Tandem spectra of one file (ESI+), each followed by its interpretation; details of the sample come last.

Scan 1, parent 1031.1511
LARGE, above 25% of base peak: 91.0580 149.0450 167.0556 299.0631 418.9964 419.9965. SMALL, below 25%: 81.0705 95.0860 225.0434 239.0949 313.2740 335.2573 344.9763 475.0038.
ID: Small ions: 149.0450 C5H9O5+, 95.0860 C7H11+, 81.0705 C6H9+. No confident formula. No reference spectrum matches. Retention 12.7 min.

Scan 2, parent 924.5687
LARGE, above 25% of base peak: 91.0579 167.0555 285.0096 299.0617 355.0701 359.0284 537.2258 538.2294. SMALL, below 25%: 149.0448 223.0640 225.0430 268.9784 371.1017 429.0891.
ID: Likely siloxane background ion. Retention 12.7 min.

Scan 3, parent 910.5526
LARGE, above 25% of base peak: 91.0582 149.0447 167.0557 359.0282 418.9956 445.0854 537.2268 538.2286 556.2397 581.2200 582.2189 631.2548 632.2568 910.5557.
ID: Ion formula probably C55H74N4NaO6+. What was isolated is the M+1 isotope of that ion. Retention 13.0 min.

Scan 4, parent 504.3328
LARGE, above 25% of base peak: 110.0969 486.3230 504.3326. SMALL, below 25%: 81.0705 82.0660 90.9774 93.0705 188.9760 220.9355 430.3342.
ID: Neutral losses: H2O to 486.3230, C2H2O3 to 430.3342. Ion C29H46NO6+, likely [M+H]+ of C29H45NO6; structure open. Retention 13.5 min.

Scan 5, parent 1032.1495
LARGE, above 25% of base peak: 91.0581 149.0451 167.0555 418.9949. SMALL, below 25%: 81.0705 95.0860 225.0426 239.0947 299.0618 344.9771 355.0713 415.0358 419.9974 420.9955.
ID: Likely siloxane background ion. Retention 12.8 min.

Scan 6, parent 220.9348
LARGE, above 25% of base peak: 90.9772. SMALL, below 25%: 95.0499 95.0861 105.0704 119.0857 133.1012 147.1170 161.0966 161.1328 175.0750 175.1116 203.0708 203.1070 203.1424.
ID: No confident formula. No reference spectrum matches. Retention 13.5 min.

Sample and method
Source given for the study: environmental samples
Acquired on: Q Exactive
Study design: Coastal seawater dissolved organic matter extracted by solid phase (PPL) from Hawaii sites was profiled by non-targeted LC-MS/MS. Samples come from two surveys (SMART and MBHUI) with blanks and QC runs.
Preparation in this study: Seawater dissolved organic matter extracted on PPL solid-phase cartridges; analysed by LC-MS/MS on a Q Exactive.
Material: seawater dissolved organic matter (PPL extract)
Setting: coastal survey (SMART)
Extract: PPL solid phase extraction
Study: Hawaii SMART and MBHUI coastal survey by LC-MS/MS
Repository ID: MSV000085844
